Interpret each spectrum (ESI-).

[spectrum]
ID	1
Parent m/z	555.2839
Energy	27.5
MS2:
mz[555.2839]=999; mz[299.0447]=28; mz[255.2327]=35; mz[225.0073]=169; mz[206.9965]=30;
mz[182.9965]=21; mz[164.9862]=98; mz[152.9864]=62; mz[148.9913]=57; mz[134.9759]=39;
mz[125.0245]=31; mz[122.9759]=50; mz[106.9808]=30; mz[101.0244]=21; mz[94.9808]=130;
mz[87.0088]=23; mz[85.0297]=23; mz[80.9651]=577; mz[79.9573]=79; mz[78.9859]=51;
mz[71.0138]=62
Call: Tentatively the lipid SQMG 16:0 (C25H48O11S, [M-H]-). (p = 0.62).

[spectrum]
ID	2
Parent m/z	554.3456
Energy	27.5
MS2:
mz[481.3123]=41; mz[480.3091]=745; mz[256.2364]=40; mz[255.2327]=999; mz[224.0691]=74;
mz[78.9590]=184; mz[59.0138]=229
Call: Peaks explained: 480.3091 C23H47NO7P-, 255.2327 C16H31O2-, 78.9590 O3P-, 59.0138 C2H3O2-. Probably LPC 16:0, C24H50NO7P, as [M+CH3COO]-. (p = 0.76).

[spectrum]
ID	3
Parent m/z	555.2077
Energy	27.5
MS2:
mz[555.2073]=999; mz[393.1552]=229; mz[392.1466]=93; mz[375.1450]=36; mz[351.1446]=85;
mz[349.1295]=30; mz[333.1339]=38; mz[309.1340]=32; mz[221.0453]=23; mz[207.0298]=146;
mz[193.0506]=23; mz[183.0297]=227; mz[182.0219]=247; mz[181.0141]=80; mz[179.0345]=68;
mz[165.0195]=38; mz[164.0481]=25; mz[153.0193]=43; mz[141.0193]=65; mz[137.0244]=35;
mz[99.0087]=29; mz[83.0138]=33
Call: Mass differences fit C6H10O5 to 393.1552, C6H12O6 to 375.1450. Assigned ions: 393.1552 C20H25O8-, 351.1446 C18H23O7-, 207.0298 C10H7O5-, 183.0297 C8H7O5-, 181.0141 C8H5O5-, 179.0345 C9H7O4-. Tentative composition C26H35O13-. (p = 0.81).

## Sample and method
Organism listed for the study: Pleuropterus multiflorus
Mass spectrometer: Q Exactive
Project: Reference metabolome of Pleuropterus multiflorus, several tissues, redundant spectra removed
